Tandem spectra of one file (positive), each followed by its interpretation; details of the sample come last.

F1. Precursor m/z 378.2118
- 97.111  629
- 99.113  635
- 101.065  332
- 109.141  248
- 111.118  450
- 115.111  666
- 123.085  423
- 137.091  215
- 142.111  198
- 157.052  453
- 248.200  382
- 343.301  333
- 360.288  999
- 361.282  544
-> Best ion formula, uncertain: C17H32NO8+. Some main peaks are unassigned, so the spectrum may be mixed. Eluted at 1.5 min.

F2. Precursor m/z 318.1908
- 95.085  60 [C7H11+]
- 97.065  423 [C6H9O+]
- 99.044  999 [C5H7O2+]
- 101.060  156 [C5H9O2+]
- 109.064  70 [C7H9O+]
- 109.101  46 [C8H13+]
- 111.080  48 [C7H11O+]
- 113.060  91 [C6H9O2+]
- 115.075  357 [C6H11O2+]
- 123.081  97 [C8H11O+]
- 141.091  61 [C8H13O2+]
- 145.050  54 [C6H9O4+]
- 157.086  326 [C8H13O3+]
- 169.087  46 [C9H13O3+]
-> C15H28NO6+; most likely C15H24O6 as [M+NH4]+. No structure assigned. Eluted at 1.5 min.
Possible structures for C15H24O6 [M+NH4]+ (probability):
- 0.11 CC=COC1C(C2COC(C)(C)O2)OC2OC(C)(C)OC21
- 0.89 not listed

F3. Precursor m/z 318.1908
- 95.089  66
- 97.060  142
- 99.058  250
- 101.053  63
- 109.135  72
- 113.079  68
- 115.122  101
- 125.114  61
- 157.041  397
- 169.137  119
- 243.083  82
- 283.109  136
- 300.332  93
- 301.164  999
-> Ion formula C15H28NO6+; adduct and structure open. This scan alone may not settle the call. Some main peaks are unassigned, so the spectrum may be mixed. Eluted at 1.5 min.

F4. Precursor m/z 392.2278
- 95.085  229 [C7H11+]
- 97.065  708 [C6H9O+]
- 99.044  999 [C5H7O2+]
- 101.059  410 [C5H9O2+]
- 111.080  242 [C7H11O+]
- 113.060  538 [C6H9O2+]
- 115.075  232 [C6H11O2+]
- 123.080  397 [C8H11O+]
- 127.076  253 [C7H11O2+]
- 131.071  331 [C6H11O3+]
- 149.024  241 [C8H5O3+]
- 169.085  190
- 367.348  189
- 374.230  323
-> Best ion formula, uncertain: C18H34NO8+. Eluted at 1.5 min.

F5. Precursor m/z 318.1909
- 95.086  59 [C7H11+]
- 97.065  428 [C6H9O+]
- 99.044  999 [C5H7O2+]
- 101.060  115 [C5H9O2+]
- 109.064  61 [C7H9O+]
- 111.044  42 [C6H7O2+]
- 111.080  54 [C7H11O+]
- 113.059  101 [C6H9O2+]
- 115.075  369 [C6H11O2+]
- 123.080  86 [C8H11O+]
- 125.060  41 [C7H9O2+]
- 141.091  82 [C8H13O2+]
- 157.086  436 [C8H13O3+]
- 165.091  42 [C10H13O2+]
-> C15H28NO6+; most likely C15H24O6 as [M+NH4]+. No structure assigned. Eluted at 1.7 min.
Possible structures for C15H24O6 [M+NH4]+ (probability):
- 0.11 CC=COC1C(C2COC(C)(C)O2)OC2OC(C)(C)OC21
- 0.89 not listed

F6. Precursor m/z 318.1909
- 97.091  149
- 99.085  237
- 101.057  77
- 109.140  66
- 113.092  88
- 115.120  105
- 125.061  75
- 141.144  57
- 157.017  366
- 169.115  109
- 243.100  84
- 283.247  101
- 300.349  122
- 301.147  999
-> Best ion formula, uncertain: C15H28NO6+. This scan alone may not settle the call. Some main peaks are unassigned, so the spectrum may be mixed. Eluted at 1.7 min.

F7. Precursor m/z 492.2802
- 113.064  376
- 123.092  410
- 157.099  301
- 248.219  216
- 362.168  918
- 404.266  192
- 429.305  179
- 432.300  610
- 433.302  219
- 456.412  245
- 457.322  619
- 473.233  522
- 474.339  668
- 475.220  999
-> Best ion formula, uncertain: C23H42NO10+. This scan alone may not settle the call. Some main peaks are unassigned, so the spectrum may be mixed. Eluted at 1.7 min.

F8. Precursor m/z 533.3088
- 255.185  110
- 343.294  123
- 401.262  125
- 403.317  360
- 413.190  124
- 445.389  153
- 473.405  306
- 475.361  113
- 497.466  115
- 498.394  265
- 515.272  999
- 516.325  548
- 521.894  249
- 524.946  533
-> Best ion formula, uncertain: C28H46NaO8+. This scan alone may not settle the call. Some main peaks are unassigned, so the spectrum may be mixed. Eluted at 1.7 min.

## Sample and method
Organism: Homo sapiens
Mass spectrometer: LTQ Orbitrap Velos
Time: 0 h
Extract: chloroform/methanol lipid phase (MPLEx)
Method: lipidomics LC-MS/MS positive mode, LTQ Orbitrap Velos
Treatment: Ebola virus infection
Material: hepatocarcinoma cell line cells
Title: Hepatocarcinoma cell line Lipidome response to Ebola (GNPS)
